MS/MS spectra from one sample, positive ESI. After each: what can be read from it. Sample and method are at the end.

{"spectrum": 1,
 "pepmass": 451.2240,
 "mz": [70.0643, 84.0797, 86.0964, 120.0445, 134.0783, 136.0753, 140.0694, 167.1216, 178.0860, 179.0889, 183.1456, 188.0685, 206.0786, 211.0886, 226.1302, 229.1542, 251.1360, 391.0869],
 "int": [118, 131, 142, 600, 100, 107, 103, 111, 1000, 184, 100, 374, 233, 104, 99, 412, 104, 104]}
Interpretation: By mass alone: 136.0753 C8H10NO+, 86.0964 C5H12N+. RT = 3.6 min

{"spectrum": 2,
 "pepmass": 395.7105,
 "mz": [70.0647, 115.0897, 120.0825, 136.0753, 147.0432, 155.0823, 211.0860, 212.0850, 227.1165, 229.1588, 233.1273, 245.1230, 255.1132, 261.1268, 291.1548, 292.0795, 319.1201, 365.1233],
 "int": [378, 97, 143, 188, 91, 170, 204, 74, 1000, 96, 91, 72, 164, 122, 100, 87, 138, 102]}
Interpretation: By mass alone: 136.0753 C8H10NO+, 70.0647 C4H8N+. Commonly read as 136.0753 (tyrosine immonium), 70.0647 (proline immonium), though other structures fit. RT = 3.6 min

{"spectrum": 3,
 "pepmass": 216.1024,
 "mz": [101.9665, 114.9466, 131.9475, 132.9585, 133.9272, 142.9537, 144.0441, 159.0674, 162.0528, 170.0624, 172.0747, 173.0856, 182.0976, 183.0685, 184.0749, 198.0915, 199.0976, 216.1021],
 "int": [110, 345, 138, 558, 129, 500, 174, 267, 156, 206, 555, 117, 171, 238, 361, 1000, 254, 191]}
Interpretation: Mass differences fit H2O to 198.0915, CH4O to 184.0749. RT = 3.7 min

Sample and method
Sample origin: Pseudomonas aeruginosa
Acquired on: impact
Study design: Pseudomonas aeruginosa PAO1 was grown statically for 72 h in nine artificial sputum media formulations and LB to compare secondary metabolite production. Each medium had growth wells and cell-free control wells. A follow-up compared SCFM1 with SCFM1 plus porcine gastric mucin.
Medium: LB
Setting: static 24-well plate, 37 C
Time: 72 h
Strain: PAO1
Project: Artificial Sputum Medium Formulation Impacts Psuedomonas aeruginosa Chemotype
Keywords: artificial sputum medium, ASM, Biofilm
Accession: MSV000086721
